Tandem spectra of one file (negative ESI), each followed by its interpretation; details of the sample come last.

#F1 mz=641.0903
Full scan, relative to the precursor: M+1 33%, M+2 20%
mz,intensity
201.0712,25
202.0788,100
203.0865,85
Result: Formula candidates: C29H25N2O11S2- (91% of fragment height). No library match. It comes off at 1.8 min. CE 40.

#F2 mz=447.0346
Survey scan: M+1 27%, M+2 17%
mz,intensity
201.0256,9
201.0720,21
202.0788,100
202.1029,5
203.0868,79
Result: Formula candidates: C17H12N4O9P- (86% of fragment height). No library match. It comes off at 1.9 min. CE 40.

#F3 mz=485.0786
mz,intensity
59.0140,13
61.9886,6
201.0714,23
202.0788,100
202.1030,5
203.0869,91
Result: By mass alone: 59.0140 C2H3O2-. Formula candidates: C20H22ClN2O8S- (86% of fragment height). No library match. The spectrum may be mixed. It comes off at 1.9 min. CE 40.

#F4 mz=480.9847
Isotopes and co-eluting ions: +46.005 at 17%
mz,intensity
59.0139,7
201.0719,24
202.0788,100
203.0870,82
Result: Likely copper adduct ion: CuC16H17NO10Cl-. It comes off at 1.9 min. CE 40.

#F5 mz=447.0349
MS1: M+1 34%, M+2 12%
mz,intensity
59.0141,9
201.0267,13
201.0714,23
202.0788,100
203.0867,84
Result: By mass alone: 59.0141 C2H3O2-. Formula candidates: C17H12N4O9P- (86% of fragment height). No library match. It comes off at 2.0 min. CE 40.

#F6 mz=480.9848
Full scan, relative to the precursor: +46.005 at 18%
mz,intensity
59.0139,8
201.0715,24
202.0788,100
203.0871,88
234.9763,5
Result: Likely copper adduct ion: CuC16H17NO10Cl-. It comes off at 2.0 min. CE 40.

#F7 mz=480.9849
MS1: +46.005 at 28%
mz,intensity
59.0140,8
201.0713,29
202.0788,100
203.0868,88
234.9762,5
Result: Likely copper adduct ion: CuC16H17NO10Cl-. It comes off at 2.1 min. CE 40.

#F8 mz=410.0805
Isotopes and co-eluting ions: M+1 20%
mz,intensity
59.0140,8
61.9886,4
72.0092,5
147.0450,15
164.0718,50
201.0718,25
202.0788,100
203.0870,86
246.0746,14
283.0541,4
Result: By mass alone: 72.0092 C2H2NO2-, 59.0140 C2H3O2-. Formula: undetermined. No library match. It comes off at 2.2 min. CE 40.

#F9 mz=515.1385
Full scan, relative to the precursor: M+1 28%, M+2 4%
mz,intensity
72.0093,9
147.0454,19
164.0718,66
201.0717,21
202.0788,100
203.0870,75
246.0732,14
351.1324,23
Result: Likely copper adduct ion: CuC15H33N4O10Na-. It comes off at 2.3 min. CE 40.

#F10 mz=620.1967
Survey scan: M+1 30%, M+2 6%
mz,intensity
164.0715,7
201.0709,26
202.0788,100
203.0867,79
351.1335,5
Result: Formula candidates: C29H34NO14- (81% of fragment height). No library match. It comes off at 2.3 min. CE 40.

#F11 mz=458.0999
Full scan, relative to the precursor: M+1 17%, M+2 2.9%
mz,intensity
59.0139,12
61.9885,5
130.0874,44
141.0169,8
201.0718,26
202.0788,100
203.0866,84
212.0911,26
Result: By mass alone: 130.0874 C6H12NO2-, 59.0139 C2H3O2-. Formula: undetermined. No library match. It comes off at 2.3 min. CE 40.

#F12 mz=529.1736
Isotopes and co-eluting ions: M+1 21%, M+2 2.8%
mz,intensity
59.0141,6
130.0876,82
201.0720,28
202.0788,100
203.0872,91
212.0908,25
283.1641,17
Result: By mass alone: 130.0876 C6H12NO2-, 59.0141 C2H3O2-. Formula: undetermined. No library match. It comes off at 2.3 min. CE 40.

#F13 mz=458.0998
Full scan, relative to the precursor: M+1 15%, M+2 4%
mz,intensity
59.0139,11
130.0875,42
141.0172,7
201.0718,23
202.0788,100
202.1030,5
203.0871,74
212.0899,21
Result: By mass alone: 130.0875 C6H12NO2-, 59.0139 C2H3O2-. Formula: undetermined. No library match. It comes off at 2.4 min. CE 40.

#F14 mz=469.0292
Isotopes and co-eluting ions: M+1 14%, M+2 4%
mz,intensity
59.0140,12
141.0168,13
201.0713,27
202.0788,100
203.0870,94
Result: Likely copper adduct ion: CuC15H20NO12-. It comes off at 2.4 min. CE 40.

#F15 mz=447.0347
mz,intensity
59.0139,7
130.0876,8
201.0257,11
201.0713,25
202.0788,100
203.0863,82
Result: By mass alone: 130.0876 C6H12NO2-, 59.0139 C2H3O2-. Formula candidates: C17H12N4O9P- (92% of fragment height). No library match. The spectrum may be mixed. It comes off at 2.4 min. CE 40.

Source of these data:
Instrument: Thermo Orbitrap Exploris 120
Run type: pooled QC
This injection: material: Tumor cells; chromatography: HILIC; Atlantis Premier BEH Z-HILIC Column (2.1 × 100 mm, 1.7 μm)
Project: Metabolic Flux Analysis of Glycolysis and the Pentose Phosphate Pathway Using U-¹³C-Glucose Stable Isotope Tracing in Wild-type and sgTIGAR HT-29 Cl.16E Cells
